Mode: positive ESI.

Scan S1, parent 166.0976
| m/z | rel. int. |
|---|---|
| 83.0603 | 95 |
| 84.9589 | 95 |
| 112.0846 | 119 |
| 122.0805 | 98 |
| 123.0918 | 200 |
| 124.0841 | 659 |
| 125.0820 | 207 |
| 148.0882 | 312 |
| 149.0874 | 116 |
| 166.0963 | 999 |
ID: Best ion formula, uncertain: C8H12N3O+. This scan alone may not settle the call. tR 14.0 min.

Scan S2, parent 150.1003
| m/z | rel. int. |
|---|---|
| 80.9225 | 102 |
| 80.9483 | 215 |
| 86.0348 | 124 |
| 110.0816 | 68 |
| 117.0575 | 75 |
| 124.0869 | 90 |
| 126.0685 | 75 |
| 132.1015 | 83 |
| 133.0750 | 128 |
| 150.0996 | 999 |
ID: Fragments with one fitting formula: 133.0750 C8H9N2+. tR 14.0 min.

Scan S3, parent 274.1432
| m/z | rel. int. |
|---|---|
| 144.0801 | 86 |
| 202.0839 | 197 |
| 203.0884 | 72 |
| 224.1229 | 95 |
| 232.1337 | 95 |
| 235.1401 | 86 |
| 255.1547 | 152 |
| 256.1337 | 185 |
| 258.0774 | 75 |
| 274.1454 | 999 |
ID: Precursor loses C2H2O to 232.1337. Fragments with one fitting formula: 144.0801 C10H10N+. tR 14.0 min.

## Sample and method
Organism or sample type: Citrus sinensis
Mass spectrometer: maXis 4G
Preparation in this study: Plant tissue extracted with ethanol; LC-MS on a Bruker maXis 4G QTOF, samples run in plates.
Hlb disease rating: 3
Genotype: rootstock: Cleopatra Mandarin
Material: Roots
Strain: Temple
Title: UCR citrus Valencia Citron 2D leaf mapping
